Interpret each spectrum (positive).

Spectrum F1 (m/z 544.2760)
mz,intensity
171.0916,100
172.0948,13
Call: Composition C27H38N5O7+; not identified further. A better scan would help confirm this. (p = 0.96).
Peak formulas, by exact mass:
  171.0916: C11H11N2+

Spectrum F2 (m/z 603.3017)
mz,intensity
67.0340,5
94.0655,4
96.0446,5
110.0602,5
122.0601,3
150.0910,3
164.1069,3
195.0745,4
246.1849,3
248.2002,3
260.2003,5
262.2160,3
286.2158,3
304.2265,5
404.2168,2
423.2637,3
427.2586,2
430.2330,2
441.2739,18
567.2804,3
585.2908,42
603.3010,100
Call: By mass alone: 164.1069 C10H14NO+, 150.0910 C9H12NO+, 122.0601 C7H8NO+, 110.0602 C6H8NO+, 96.0446 C5H6NO+, 94.0655 C6H8N+. Candidate ion formulas, none certain: C30H43N4O9+ 0.48. Collision energy 25.

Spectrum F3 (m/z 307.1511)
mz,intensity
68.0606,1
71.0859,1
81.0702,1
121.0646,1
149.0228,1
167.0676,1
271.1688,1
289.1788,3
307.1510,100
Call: Best ion formula, uncertain: C15H24NaO5+. The call may need more than this one scan. Collision energy 25.

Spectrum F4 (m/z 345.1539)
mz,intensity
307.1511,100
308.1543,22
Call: Composition C16H25O8+; not identified further. A better scan would help confirm this. Much of the strong signal is not assigned to this ion.

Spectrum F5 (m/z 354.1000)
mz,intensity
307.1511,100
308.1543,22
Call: Best ion formula, uncertain: C16H20NO6S+. A better scan would help confirm this. Much of the strong signal is not assigned to this ion.

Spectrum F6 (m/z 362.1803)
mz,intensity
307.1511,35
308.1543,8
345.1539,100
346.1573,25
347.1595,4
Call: Best ion formula, uncertain: C16H28NO8+. (p = 0.59).
Peak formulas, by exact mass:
  345.1539: C16H25O8+ loss of NH3

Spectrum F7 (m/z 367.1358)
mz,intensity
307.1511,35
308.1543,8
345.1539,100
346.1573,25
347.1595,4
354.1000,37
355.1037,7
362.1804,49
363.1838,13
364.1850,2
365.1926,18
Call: Composition C16H24NaO8+; not identified further. A better scan would help confirm this. Much of the strong signal is not assigned to this ion.

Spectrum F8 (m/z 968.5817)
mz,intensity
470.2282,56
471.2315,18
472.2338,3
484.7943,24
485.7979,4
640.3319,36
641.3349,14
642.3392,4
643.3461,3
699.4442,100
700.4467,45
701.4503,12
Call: C49H78N9O11+; most likely C49H77N9O11 as [M+H]+. No structure assigned. A better scan would help confirm this. (p = 0.89).
Peak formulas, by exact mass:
  470.2282: C25H32N3O6+
Possible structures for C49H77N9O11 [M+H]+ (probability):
  23% CC(C)CC(NC(=O)C(Cc1ccccc1)NC(=O)C1CCCN1C(=O)C1CCCN1C(=O)C(NC(=O)C(NC(=O)C(NC(=O)C1CCCN1C(=O)C(N)C(C)O)C(C)C)C(C)C)C(C)C)C(=O)O
  77% none of these

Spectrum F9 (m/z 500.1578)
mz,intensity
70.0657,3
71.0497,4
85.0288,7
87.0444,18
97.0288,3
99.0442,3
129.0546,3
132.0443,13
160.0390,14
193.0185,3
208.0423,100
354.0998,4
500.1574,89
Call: By mass alone: 87.0444 C4H7O2+, 85.0288 C4H5O2+. Candidate ion formulas, none certain: C22H30NO10S+ 0.29. Collision energy 25.

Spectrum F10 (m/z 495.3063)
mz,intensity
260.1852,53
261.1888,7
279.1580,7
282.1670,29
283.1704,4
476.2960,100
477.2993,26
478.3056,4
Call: Best ion formula, uncertain: C26H43N2O7+. A better scan would help confirm this.

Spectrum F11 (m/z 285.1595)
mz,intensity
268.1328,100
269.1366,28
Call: C17H21N2O2+; most likely C17H20N2O2 as [M+H]+. No structure assigned. A better scan would help confirm this. (p = 0.89).
Peak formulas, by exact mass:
  268.1328: C17H18NO2+ loss of NH3
Possible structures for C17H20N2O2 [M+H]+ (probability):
  7% 3-amino-N-[2-(4-hydroxyphenyl)ethyl]-3-phenylpropanamide, NC(CC(=O)NCCc1ccc(O)cc1)c1ccccc1
  3% CC=CC=CC=CC(=O)NC(CC(N)=O)c1ccccc1 (in silico)
  90% none of these

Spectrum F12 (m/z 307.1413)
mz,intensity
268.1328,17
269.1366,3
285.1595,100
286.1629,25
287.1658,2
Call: Composition C17H20N2NaO2+; not identified further. Another ion of the same compound would help confirm this. Much of the strong signal is not assigned to this ion.

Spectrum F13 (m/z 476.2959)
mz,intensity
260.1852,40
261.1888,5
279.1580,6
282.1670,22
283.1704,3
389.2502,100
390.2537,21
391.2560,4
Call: Composition C22H42N3O8+; not identified further. A better scan would help confirm this.

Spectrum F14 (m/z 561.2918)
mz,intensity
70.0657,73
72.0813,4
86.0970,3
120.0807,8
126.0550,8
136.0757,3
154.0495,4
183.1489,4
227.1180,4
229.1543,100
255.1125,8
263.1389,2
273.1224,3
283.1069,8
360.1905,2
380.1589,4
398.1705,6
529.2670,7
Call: By mass alone: 126.0550 C6H8NO2+, 120.0807 C8H10N+. Collision energy 25.

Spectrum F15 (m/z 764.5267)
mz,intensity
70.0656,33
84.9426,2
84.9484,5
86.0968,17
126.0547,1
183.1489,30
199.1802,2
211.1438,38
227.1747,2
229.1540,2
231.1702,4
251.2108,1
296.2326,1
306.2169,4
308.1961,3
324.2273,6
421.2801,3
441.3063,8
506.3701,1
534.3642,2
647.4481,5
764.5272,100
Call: Best ion formula, uncertain: C39H70N7O8+. (p = 0.63). Collision energy 25.
Peak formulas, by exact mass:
  70.0656: C4H8N+
  86.0968: C5H12N+
  183.1489: C10H19N2O+
  199.1802: C11H23N2O+
  211.1438: C11H19N2O2+
  227.1747: C12H23N2O2+
  229.1540: C11H21N2O3+
  231.1702: C11H23N2O3+
  306.2169: C17H28N3O2+
  308.1961: C16H26N3O3+
  324.2273: C15H28N6O2+•
  534.3642: C28H48N5O5+
  647.4481: C34H59N6O6+ loss of C5H11NO2
  764.5272: precursor
